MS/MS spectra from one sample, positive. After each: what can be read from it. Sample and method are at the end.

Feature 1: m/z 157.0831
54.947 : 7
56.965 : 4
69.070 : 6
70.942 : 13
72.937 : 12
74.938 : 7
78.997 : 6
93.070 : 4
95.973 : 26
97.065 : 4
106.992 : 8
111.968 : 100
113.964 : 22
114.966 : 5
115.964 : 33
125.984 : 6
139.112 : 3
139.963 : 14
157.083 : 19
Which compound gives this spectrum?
Tentative composition C6H14NaO3+. Another ion of the same compound would help confirm this. Much of the strong signal is not assigned to this ion. It comes off at 0.4 min.

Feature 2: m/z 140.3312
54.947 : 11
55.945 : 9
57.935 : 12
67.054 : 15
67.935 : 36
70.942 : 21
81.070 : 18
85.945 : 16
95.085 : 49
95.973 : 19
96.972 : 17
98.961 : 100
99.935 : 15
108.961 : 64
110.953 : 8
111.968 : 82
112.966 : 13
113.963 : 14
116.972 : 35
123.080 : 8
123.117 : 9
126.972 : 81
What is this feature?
Unknown. It comes off at 0.4 min.

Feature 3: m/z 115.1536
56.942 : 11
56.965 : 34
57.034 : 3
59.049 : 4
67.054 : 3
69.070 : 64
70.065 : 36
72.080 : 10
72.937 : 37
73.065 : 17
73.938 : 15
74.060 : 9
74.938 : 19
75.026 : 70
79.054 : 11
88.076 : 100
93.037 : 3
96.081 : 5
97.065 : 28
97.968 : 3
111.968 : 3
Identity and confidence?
No annotation. It comes off at 0.4 min.

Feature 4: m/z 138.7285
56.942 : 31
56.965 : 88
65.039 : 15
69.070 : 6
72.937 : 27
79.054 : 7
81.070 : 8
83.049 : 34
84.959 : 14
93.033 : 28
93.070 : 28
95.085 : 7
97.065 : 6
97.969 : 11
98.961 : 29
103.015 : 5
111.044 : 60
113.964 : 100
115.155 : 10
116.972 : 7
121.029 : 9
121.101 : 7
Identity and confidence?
No annotation. It comes off at 0.4 min.

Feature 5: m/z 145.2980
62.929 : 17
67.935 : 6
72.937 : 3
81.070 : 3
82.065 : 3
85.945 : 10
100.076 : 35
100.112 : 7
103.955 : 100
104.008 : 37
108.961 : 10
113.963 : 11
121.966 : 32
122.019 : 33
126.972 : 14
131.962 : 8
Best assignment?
Not annotated. It comes off at 0.4 min.

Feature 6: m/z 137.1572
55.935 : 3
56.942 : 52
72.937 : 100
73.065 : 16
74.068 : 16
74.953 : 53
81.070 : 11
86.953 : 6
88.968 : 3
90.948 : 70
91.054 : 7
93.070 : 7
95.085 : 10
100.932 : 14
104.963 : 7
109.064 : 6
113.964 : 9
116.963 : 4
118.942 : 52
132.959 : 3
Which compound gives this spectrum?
Not annotated. It comes off at 0.4 min.

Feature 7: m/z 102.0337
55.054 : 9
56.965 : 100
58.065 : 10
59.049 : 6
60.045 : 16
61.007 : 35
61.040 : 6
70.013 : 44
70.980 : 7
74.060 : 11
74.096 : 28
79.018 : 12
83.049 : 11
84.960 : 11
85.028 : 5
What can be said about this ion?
Not annotated. It comes off at 0.4 min.

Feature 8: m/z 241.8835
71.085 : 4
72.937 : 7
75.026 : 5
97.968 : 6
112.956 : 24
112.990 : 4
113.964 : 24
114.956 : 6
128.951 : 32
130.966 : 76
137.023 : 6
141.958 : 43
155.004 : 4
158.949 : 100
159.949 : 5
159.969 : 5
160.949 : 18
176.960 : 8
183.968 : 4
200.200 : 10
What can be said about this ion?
Reads as inorganic or metal-containing ion. Confidence 0.80. It comes off at 0.5 min.

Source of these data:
Listed for the study as a whole: Aspergillaceae sp., Meruliaceae sp.
Acquired on: Q Exactive Plus
Run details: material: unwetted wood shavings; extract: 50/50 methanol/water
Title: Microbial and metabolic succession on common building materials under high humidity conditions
Keywords: metabolomics, built environment, wood
Repository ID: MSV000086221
